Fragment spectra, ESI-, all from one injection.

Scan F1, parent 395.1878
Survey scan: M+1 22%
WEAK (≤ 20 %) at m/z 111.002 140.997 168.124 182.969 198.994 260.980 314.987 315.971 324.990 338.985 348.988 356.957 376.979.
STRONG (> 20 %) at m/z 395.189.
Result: Unassigned. Retention 7.3 min. Collision energy 29.

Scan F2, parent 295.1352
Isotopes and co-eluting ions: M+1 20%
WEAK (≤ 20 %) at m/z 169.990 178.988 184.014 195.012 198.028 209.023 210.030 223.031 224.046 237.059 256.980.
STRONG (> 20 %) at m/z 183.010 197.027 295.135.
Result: The ion is C16H23O3S-. This scan alone may not settle the call. Retention 7.4 min. Collision energy 21.

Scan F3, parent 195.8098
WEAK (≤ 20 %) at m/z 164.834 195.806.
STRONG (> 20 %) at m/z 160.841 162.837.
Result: Likely inorganic or metal-containing ion. Retention 7.5 min. Collision energy 13.2.

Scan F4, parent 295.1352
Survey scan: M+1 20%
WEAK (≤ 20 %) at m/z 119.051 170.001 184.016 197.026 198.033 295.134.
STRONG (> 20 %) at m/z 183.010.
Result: Ion C16H23O3S-, likely [M-H]- of C16H24O3S; structure open. Retention 7.5 min. Collision energy 21.
Annotated peaks: m/z 295.134 C16H23O3S- precursor; m/z 197.026 C9H9O3S- (C7H14 lost); m/z 183.010 C8H7O3S-

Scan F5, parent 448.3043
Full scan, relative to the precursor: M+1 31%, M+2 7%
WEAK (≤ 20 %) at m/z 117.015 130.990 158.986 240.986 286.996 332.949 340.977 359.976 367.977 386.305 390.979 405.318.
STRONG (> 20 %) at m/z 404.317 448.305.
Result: Ion formula probably C26H42NO5-. Retention 7.6 min. Collision energy 33.4.

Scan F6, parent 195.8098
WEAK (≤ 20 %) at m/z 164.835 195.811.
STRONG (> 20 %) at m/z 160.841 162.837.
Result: Likely inorganic or metal-containing ion. Retention 7.6 min. Collision energy 13.2.

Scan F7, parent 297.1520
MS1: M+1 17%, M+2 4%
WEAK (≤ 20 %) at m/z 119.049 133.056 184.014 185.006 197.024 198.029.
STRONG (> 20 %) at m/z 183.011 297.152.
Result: Ion C16H25O3S-, likely [M-H]- of C16H26O3S; structure open. This scan alone may not settle the call. Retention 7.8 min. Collision energy 21.
Annotated peaks: m/z 297.152 C16H25O3S- precursor; m/z 183.011 C8H7O3S-; m/z 119.049 C8H7O-

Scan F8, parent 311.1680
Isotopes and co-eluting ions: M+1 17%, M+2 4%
WEAK (≤ 20 %) at m/z 170.006 184.015 185.004 197.027 198.034.
STRONG (> 20 %) at m/z 183.011 311.168.
Result: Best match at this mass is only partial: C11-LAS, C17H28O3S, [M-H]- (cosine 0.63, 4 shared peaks). Formula candidates: C17H27O3S- 0.14. Retention 8.0 min. Collision energy 22.

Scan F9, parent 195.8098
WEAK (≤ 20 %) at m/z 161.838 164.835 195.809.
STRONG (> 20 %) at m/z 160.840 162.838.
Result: Likely inorganic or metal-containing ion. Retention 8.0 min. Collision energy 13.2.

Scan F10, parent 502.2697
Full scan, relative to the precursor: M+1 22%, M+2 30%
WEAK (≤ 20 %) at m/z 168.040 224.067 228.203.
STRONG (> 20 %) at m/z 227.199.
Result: Probably LPC 14:0, C22H46NO7P, as [M+Cl]-. Retention 8.0 min. Collision energy 38.
Annotated peaks: m/z 227.199 C14H27O2-

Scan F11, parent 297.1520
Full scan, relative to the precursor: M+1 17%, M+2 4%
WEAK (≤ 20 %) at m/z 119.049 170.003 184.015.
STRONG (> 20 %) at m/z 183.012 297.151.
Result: [M-H]- of C16H26O3S; a weak lead is 4-decan-3-ylbenzenesulfonic acid, CCCCCCCC(CC)c1ccc(S(=O)(=O)O)cc1 or something close to it. Retention 8.1 min. Collision energy 21.
Annotated peaks: m/z 297.151 C16H25O3S- precursor; m/z 183.012 C8H7O3S-; m/z 119.049 C8H7O-
Possible structures for C16H26O3S [M-H]- (probability): 4-decan-5-ylbenzenesulfonic acid, CCCCCC(CCCC)c1ccc(S(=O)(=O)O)cc1 13%; 4-decan-3-ylbenzenesulfonic acid, CCCCCCCC(CC)c1ccc(S(=O)(=O)O)cc1 4%; C10-LAS, CCCCCCC(CCC)c1ccc(S(=O)(=O)O)cc1 4%; something else 79%

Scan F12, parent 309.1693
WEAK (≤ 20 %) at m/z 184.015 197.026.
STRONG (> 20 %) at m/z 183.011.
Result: Ion formula probably C14H29O5S-. Much of the strong signal is not assigned to this ion. Retention 8.1 min. Collision energy 22.

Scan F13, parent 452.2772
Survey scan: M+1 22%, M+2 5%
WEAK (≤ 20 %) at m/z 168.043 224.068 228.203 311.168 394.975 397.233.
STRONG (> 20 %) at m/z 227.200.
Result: Probably LPC 13:0, C21H44NO7P, as [M-H]-. This scan alone may not settle the call. Retention 8.1 min. Collision energy 34.
Annotated peaks: m/z 397.233 C18H38O7P- (C3H5N lost); m/z 227.200 C14H27O2-; m/z 224.068 C7H15NO5P-; m/z 168.043 C4H11NO4P-

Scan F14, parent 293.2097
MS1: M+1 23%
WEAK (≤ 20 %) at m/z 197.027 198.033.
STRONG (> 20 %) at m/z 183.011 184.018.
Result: The ion is C18H29O3-. Another ion of the same compound would help confirm this. Much of the strong signal is not assigned to this ion. Retention 8.1 min. Collision energy 21.

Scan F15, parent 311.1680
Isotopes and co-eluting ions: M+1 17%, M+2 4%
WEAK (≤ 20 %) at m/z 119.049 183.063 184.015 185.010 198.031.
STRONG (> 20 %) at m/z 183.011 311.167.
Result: Ion C17H27O3S-, likely [M-H]- of C17H28O3S; structure open. This scan alone may not settle the call. Retention 8.1 min. Collision energy 22.
Annotated peaks: m/z 311.167 C17H27O3S- precursor; m/z 183.011 C8H7O3S-; m/z 119.049 C8H7O-
Possible structures for C17H28O3S [M-H]- (probability): 4-undecan-3-ylbenzenesulfonic acid, CCCCCCCCC(CC)c1ccc(S(=O)(=O)O)cc1 13%; 4-undecan-2-ylbenzenesulfonic acid, CCCCCCCCCC(C)c1ccc(S(=O)(=O)O)cc1 7%; C11-LAS, CCCCCCC(CCCC)c1ccc(S(=O)(=O)O)cc1 3%; something else 77%

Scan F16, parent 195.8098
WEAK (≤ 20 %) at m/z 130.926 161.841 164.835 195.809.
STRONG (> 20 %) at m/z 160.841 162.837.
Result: Likely inorganic or metal-containing ion. Retention 8.1 min. Collision energy 13.2.

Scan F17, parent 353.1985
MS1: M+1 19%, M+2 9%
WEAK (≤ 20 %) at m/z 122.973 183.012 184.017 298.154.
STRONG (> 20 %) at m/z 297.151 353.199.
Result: Formula candidates: C16H33O6S- 0.12. Retention 8.2 min. Collision energy 26.

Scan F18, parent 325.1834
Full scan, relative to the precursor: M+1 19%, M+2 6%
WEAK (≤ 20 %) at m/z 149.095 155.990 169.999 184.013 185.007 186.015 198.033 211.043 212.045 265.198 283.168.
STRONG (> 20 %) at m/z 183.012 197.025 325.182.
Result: Ion formula probably C18H29O3S-. The call may need more than this one scan. Retention 8.2 min. Collision energy 24.
Annotated peaks: m/z 325.182 C18H29O3S- precursor; m/z 211.043 C10H11O3S-; m/z 198.033 C9H10O3S-•; m/z 197.025 C9H9O3S-; m/z 183.012 C8H7O3S-
Possible structures for C18H30O3S [M-H]- (probability): 4-dodecan-3-ylbenzenesulfonic acid, CCCCCCCCCC(CC)c1ccc(S(=O)(=O)O)cc1 8%; 4-dodecan-6-ylbenzenesulfonic acid, CCCCCCC(CCCCC)c1ccc(S(=O)(=O)O)cc1 6%; 4-dodecan-2-ylbenzenesulfonic acid, CCCCCCCCCCC(C)c1ccc(S(=O)(=O)O)cc1 3%; something else 83%

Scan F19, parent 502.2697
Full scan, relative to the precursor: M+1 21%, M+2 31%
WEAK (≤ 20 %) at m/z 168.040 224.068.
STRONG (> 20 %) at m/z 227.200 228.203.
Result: Probably LPC 14:0, C22H46NO7P, as [M+Cl]-. Retention 8.2 min. Collision energy 38.
Annotated peaks: m/z 227.200 C14H27O2-

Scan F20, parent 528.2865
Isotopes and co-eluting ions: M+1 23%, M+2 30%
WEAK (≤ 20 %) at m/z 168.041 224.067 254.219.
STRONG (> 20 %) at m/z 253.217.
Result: Ion formula probably C24H48ClNO7P-. Retention 8.3 min. Collision energy 39.8.

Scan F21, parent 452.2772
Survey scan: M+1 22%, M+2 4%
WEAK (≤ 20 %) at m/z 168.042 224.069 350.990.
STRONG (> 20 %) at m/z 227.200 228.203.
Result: Ion formula probably C28H38NO4-. Retention 8.3 min. Collision energy 34.
Annotated peaks: m/z 227.200 C14H27O2-; m/z 224.069 C14H10NO2-

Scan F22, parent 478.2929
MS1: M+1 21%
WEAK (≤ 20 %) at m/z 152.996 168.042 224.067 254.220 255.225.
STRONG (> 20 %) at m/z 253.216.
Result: Ion C23H45NO7P-, likely [M-H]- of C23H46NO7P; structure open. This scan alone may not settle the call. Retention 8.3 min. Collision energy 35.8.
Annotated peaks: m/z 253.216 C16H29O2-; m/z 224.067 C7H15NO5P-; m/z 168.042 C4H11NO4P-
Possible structures for C23H46NO7P [M-H]- (probability): CCCCCCC=CCCCCCCCC(=O)OCC(O)COP(=O)(O)OCCN(C)C (in silico) 10%; something else 90%

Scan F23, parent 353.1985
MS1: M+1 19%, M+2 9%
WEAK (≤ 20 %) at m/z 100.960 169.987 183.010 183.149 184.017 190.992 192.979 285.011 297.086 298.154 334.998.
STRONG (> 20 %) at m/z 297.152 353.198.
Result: Formula candidates: C16H33O6S- 0.11. Retention 8.4 min. Collision energy 26.

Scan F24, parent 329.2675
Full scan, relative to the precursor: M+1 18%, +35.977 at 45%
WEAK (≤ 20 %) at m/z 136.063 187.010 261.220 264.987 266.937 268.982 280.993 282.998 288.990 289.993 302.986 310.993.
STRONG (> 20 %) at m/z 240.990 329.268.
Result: Ion formula probably C19H37O4-. Retention 8.4 min. Collision energy 24.

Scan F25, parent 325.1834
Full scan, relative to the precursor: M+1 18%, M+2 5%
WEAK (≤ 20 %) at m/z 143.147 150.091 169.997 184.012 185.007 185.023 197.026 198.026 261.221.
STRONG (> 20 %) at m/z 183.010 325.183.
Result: Ion C18H29O3S-, likely [M-H]- of C18H30O3S; structure open. This scan alone may not settle the call. Retention 8.4 min. Collision energy 24.
Annotated peaks: m/z 325.183 C18H29O3S- precursor; m/z 197.026 C9H9O3S-; m/z 183.010 C8H7O3S-

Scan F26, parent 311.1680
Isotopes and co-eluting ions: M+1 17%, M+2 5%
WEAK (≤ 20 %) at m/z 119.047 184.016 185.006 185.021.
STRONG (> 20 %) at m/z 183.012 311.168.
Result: Ion C17H27O3S-, likely [M-H]- of C17H28O3S; structure open. Class: Benzene and substituted derivatives. This scan alone may not settle the call. Retention 8.5 min. Collision energy 22.
Annotated peaks: m/z 311.168 C17H27O3S- precursor; m/z 183.012 C8H7O3S-
Possible structures for C17H28O3S [M-H]- (probability): 4-undecan-3-ylbenzenesulfonic acid, CCCCCCCCC(CC)c1ccc(S(=O)(=O)O)cc1 13%; 4-undecan-2-ylbenzenesulfonic acid, CCCCCCCCCC(C)c1ccc(S(=O)(=O)O)cc1 7%; C11-LAS, CCCCCCC(CCCC)c1ccc(S(=O)(=O)O)cc1 3%; something else 77%

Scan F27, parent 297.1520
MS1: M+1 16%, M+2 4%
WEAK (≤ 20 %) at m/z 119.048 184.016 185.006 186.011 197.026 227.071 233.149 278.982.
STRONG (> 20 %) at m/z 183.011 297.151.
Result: Ion C16H25O3S-, likely [M-H]- of C16H26O3S; structure open. This scan alone may not settle the call. Retention 8.5 min. Collision energy 21.
Annotated peaks: m/z 297.151 C16H25O3S- precursor; m/z 183.011 C8H7O3S-; m/z 119.048 C8H7O-
Possible structures for C16H26O3S [M-H]- (probability): 4-decylbenzenesulfonic acid, CCCCCCCCCCc1ccc(S(=O)(=O)O)cc1 30%; something else 70%

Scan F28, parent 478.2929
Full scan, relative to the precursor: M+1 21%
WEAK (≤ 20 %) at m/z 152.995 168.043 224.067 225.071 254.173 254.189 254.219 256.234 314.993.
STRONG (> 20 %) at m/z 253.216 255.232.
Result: Ion C23H45NO7P-, likely [M-H]- of C23H46NO7P; structure open. Class: Glycerophospholipids. Retention 8.5 min. Collision energy 35.8.
Annotated peaks: m/z 255.232 C16H31O2-; m/z 254.173 C14H24NO3-; m/z 253.216 C16H29O2-; m/z 224.067 C7H15NO5P-; m/z 168.043 C11H6NO-; m/z 152.995 C3H6O5P-
Possible structures for C23H46NO7P [M-H]- (probability): CCCCCCC=CCCCCCCCC(=O)OCC(O)COP(=O)(O)OCCN(C)C (in silico) 10%; something else 90%

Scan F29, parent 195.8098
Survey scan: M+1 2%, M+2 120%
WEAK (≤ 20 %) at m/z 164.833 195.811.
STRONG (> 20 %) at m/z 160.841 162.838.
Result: Likely inorganic or metal-containing ion. Retention 8.5 min. Collision energy 13.2.

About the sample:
Sample origin: Homo sapiens
Acquired on: Agilent 6550 QTOF
Clinical group: unexplained infertility
Method: RPLC negative mode
Material: follicular fluid
Sample: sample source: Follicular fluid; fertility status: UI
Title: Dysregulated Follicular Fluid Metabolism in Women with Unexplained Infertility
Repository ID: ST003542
